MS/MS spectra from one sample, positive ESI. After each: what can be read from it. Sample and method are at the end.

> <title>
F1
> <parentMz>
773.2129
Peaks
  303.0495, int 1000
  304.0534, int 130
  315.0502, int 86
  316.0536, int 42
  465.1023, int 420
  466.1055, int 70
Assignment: Tentatively CC1OC(OCC2OC(Oc3cc(O)c4c(=O)c(OC5OC(CO)C(O)C(O)C5O)c(-c5ccc(O)c(O)c5)oc4c3)C(O)C(O)C2O)C(O)C(O)C1O or a related isomer (C33H40O21, [M+H]+). Likely class: Flavonoids. Confidence 0.53. RT 3.2 min.
Annotated peaks: 303.0495 C15H11O7+; 315.0502 C16H11O7+; 465.1023 C21H21O12+

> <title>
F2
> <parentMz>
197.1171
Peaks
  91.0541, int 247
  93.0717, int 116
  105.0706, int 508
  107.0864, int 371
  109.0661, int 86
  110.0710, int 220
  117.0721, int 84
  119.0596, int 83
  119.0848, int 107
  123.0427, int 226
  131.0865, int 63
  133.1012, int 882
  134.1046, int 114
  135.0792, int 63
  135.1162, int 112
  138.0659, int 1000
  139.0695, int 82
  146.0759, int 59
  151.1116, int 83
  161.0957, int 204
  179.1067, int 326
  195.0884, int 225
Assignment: Ion formula C11H17O3+; adduct and structure open. Confidence 1.00. RT 3.7 min.
Annotated peaks: 91.0541 C7H7+; 105.0706 C8H9+ (loss of C3H8O3); 107.0864 C8H11+ (loss of C3H6O3); 119.0848 C9H11+ (loss of C2H6O3); 131.0865 C10H11+ (loss of CH6O3); 133.1012 C10H13+ (loss of CH2O2 + H2O); 135.1162 C10H15+ (loss of CH2O3); 151.1116 C10H15O+ (loss of CH2O2); 161.0957 C11H13O+ (loss of 2 H2O); 179.1067 C11H15O2+ (loss of H2O)

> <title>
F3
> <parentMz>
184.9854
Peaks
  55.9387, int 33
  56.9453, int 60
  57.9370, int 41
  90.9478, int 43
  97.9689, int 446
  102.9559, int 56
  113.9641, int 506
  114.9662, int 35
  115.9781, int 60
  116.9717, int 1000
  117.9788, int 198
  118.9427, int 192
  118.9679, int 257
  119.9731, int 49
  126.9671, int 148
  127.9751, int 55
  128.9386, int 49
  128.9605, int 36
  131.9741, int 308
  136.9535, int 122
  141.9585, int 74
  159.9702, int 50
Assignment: Reads as inorganic or metal-containing ion. A better scan would help confirm this. Confidence 0.78. RT 13.3 min.

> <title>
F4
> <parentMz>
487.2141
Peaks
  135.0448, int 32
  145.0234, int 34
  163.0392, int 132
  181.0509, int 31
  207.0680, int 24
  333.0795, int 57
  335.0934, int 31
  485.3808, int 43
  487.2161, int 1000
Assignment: C21H36NaO11+; most likely C21H36O11 as [M+Na]+. No structure assigned. A better scan would help confirm this. Confidence 0.92. RT 3.7 min.
Annotated peaks: 135.0448 C8H7O2+; 333.0795 C11H18NaO10+; 487.2161 C21H36NaO11+ (precursor)

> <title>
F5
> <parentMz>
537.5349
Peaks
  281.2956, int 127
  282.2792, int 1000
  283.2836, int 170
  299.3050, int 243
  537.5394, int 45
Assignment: Tentatively N-[2-(hexadecanoylamino)ethyl]hexadecanamide, CCCCCCCCCCCCCCCC(=O)NCCNC(=O)CCCCCCCCCCCCCCC or a related isomer (C34H68N2O2, [M+H]+). Confidence 0.68. RT 12.0 min.
Annotated peaks: 281.2956 C18H37N2+; 282.2792 C18H36NO+; 299.3050 C18H39N2O+; 537.5394 C34H69N2O2+ (precursor)
Chance of each structure for C34H68N2O2 [M+H]+: N-[2-(hexadecanoylamino)ethyl]hexadecanamide, CCCCCCCCCCCCCCCC(=O)NCCNC(=O)CCCCCCCCCCCCCCC: 68%; something else: 32%

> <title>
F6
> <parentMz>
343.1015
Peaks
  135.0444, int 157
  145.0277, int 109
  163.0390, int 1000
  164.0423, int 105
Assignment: Tentative formulas, best first: C14H14F3N4O3+ 0.17; C9H20N4O8P+ 0.11; C14H16N4NaO5+ 0.08. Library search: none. RT 1.9 min.

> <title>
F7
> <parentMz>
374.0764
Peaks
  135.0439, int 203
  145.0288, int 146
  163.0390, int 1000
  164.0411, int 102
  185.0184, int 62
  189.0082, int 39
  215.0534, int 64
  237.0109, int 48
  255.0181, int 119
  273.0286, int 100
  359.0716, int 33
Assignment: Formula: undetermined. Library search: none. RT 1.0 min.

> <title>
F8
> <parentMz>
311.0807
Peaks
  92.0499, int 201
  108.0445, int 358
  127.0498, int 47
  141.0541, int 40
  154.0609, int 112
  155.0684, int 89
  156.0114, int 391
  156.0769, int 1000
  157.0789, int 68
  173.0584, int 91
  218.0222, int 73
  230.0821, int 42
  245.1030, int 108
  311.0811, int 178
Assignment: [M+H]+ of C12H14N4O4S, probably Sulfadimethoxine, COc1cc(NS(=O)(=O)c2ccc(N)cc2)nc(OC)n1. Confidence 0.79. RT 4.4 min.
Annotated peaks: 92.0499 C6H6N+ from *c1ccc(N)cc1; 108.0445 C6H6NO+; 127.0498 C5H7N2O2+; 141.0541 C7H9O3+; 154.0609 C6H8N3O2+ from *Nc1cc(OC)nc(OC)n1; 156.0114 C6H6NO2S+ from *S(=O)(=O)c1ccc(N)cc1; 156.0769 C6H10N3O2+ from *Nc1cc(OC)nc(OC)n1; 218.0222 C6H8N3O4S+ from *S(=O)(=O)Nc1cc(OC)nc(OC)n1; 245.1030 C12H13N4O2+ (loss of H2O2S); 311.0811 C12H15N4O4S+ (precursor)
Chance of each structure for C12H14N4O4S [M+H]+: Sulfadimethoxine, COc1cc(NS(=O)(=O)c2ccc(N)cc2)nc(OC)n1: 79%; sulphamoprine, COc1cc(OC)nc(NS(=O)(=O)c2ccc(N)cc2)n1: 9%; Sulfadoxine, COc1ncnc(NS(=O)(=O)c2ccc(N)cc2)c1OC: 5%; something else: 7%

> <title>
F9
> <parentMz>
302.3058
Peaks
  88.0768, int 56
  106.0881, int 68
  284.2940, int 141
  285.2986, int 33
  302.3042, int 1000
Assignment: Ion formula C18H40NO2+; adduct and structure open. A better scan would help confirm this. RT 6.4 min.

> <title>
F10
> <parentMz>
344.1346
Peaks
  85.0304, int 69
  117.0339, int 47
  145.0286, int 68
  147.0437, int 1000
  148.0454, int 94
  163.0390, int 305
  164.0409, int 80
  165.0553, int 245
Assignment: Tentatively Coumaroyl Hexoside, O=C(C=Cc1ccc(O)cc1)OC1OC(CO)C(O)C(O)C1O or a related isomer (C15H18O8, [M+NH4]+). Confidence 0.56. RT 2.0 min.
Annotated peaks: 117.0339 C8H5O+; 145.0286 C9H5O2+; 147.0437 C9H7O2+; 165.0553 C9H9O3+
Chance of each structure for C15H18O8 [M+NH4]+: Coumaroyl Hexoside, O=C(C=Cc1ccc(O)cc1)OC1OC(CO)C(O)C(O)C1O: 56%; O=C(C=Cc1ccccc1O)OC1OC(CO)C(O)C(O)C1O: 5%; O=C(C=Cc1ccc(O)cc1)OCC1OC(O)C(O)C(O)C1O: 4%; O=C(O)C=Cc1ccc(OC2OC(CO)C(O)C(O)C2O)cc1: 4%; something else: 31%

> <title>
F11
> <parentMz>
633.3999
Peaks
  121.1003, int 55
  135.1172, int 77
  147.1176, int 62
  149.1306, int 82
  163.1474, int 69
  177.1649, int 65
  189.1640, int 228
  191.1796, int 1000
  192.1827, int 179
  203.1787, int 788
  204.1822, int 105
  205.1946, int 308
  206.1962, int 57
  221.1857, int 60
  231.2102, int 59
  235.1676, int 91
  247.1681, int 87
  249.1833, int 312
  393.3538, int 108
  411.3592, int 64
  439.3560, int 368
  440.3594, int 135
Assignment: [M+H]+ of C36H56O9; probably Calenduloside E, CC1(C)CCC2(C(=O)O)CCC3(C)C(=CCC4C5(C)CCC(OC6OC(C(=O)O)C(O)C(O)C6O)C(C)(C)C5CCC43C)C2C1 or a near isomer. Likely class: Prenol lipids. Confidence 0.79. RT 5.5 min.
Annotated peaks: 135.1172 C10H15+; 147.1176 C11H15+; 163.1474 C12H19+; 177.1649 C13H21+; 189.1640 C14H21+; 191.1796 C14H23+; 203.1787 C15H23+; 205.1946 C15H25+; 231.2102 C17H27+; 439.3560 C30H47O2+
Chance of each structure for C36H56O9 [M+H]+: Calenduloside E, CC1(C)CCC2(C(=O)O)CCC3(C)C(=CCC4C5(C)CCC(OC6OC(C(=O)O)C(O)C(O)C6O)C(C)(C)C5CCC43C)C2C1: 79%; CC1CCC2(C(=O)O)CCC3(C)C(=CCC4C5(C)CCC(OC(=O)C(O)C(O)C(O)C(O)C=O)C(C)(C)C5CCC43C)C2C1C: 4%; something else: 17%

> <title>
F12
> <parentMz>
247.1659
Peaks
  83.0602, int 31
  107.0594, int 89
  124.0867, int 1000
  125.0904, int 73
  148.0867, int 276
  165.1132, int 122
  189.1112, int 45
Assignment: Tentative composition C12H19N6+. Confidence 0.74. RT 13.1 min.
Annotated peaks: 124.0867 C6H10N3+; 148.0867 C8H10N3+ (loss of C4H9N3); 165.1132 C8H13N4+ (loss of C4H6N2)

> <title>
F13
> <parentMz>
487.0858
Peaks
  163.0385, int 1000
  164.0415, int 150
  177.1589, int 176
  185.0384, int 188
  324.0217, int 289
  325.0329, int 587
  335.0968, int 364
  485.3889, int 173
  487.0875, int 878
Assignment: Tentative composition C21H20NaO12+. A better scan would help confirm this. Confidence 0.52. RT 3.9 min.
Annotated peaks: 325.0329 C15H10NaO7+; 487.0875 C21H20NaO12+ (precursor)

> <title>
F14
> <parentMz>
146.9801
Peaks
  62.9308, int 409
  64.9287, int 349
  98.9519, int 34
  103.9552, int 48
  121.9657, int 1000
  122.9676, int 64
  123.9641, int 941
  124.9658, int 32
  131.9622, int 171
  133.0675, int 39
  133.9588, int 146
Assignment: Reads as inorganic or metal-containing ion. Confidence 0.80. RT 13.1 min.

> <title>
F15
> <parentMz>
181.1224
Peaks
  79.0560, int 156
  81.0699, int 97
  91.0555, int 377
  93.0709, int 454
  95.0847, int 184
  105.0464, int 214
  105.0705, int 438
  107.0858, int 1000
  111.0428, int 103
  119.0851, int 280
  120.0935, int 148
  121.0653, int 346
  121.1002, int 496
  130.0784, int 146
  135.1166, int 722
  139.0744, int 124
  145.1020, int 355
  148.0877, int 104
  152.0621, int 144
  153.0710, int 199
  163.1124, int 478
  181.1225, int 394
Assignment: [M+H]+ of C11H16O2, probably Dihydroactinidiolide, CC1(C)CCCC2(C)OC(=O)C=C12. Confidence 0.79. RT 5.2 min.
Annotated peaks: 81.0699 C6H9+; 93.0709 C7H9+ (loss of C4H8O2); 95.0847 C7H11+ (loss of C4H6O2); 105.0705 C8H9+ (loss of C3H8O2); 107.0858 C8H11+ (loss of C3H6O2); 119.0851 C9H11+ (loss of C2H6O2); 120.0935 C9H12+•; 121.0653 C8H9O+ (loss of C3H8O); 130.0784 C10H10+•; 135.1166 C10H15+ (loss of CH2O2); 145.1020 C11H13+ (loss of 2 H2O); 148.0877 C10H12O+•; 163.1124 C11H15O+ (loss of H2O); 181.1225 C11H17O2+ (precursor)
Chance of each structure for C11H16O2 [M+H]+: Dihydroactinidiolide, CC1(C)CCCC2(C)OC(=O)C=C12: 79%; something else: 21%

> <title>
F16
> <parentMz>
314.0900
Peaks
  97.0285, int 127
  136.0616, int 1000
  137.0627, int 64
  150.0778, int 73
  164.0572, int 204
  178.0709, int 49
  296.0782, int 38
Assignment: Tentatively 5'-Deoxy-5'-(methylsulfinyl)adenosine, C[S+]([O-])CC1OC(n2cnc3c(N)ncnc32)C(O)C1O (C11H15N5O4S, [M+H]+). Confidence 0.70. RT 0.3 min.
Annotated peaks: 97.0285 C5H5O2+; 136.0616 C5H6N5+; 150.0778 C6H8N5+; 164.0572 C6H6N5O+
Chance of each structure for C11H15N5O4S [M+H]+: 5'-Deoxy-5'-(methylsulfinyl)adenosine, C[S+]([O-])CC1OC(n2cnc3c(N)ncnc32)C(O)C1O: 70%; something else: 30%

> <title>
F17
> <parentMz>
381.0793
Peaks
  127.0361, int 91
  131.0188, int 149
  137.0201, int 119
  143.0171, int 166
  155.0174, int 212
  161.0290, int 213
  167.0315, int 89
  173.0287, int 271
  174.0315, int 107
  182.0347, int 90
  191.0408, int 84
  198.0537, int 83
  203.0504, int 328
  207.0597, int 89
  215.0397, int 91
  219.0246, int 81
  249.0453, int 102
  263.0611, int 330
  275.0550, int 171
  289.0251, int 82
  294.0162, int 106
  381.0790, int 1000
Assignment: Formula: undetermined. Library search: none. RT 0.2 min.

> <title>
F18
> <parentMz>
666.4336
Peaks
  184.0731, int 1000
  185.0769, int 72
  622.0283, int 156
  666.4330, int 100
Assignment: Tentatively the lipid PC 25:1;O2 (C33H64NO10P, [M+H]+). Confidence 0.82. RT 7.6 min.
Annotated peaks: 184.0731 C5H15NO4P+; 666.4330 C33H65NO10P+ (precursor)

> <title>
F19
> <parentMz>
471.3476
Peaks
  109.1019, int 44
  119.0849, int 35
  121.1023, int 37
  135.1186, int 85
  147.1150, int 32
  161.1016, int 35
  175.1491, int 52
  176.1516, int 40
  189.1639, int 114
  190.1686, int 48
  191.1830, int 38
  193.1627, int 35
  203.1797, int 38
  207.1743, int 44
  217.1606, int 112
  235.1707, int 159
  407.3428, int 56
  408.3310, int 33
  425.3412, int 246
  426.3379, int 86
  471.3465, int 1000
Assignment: C30H47O4+; most likely C30H46O4 as [M+H]+. No structure assigned. RT 7.2 min.

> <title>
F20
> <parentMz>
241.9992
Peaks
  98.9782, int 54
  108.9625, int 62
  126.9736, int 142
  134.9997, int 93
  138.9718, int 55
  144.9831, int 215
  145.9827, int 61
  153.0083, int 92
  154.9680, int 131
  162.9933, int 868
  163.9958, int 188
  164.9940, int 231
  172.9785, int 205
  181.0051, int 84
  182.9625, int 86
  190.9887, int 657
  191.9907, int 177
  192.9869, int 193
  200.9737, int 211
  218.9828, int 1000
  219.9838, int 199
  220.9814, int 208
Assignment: Reads as inorganic or metal-containing ion. Confidence 0.80. RT 0.2 min.

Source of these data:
Source given for the study: food metagenome
Mass spectrometer: maXis
Preparation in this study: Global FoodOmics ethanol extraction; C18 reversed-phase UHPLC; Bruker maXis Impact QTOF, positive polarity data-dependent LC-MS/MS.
Material: yerba mate
Extract: ethanol
Setting: food
Method: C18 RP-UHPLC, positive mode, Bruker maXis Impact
Food type: Tea_leaf_unsweetened
Study: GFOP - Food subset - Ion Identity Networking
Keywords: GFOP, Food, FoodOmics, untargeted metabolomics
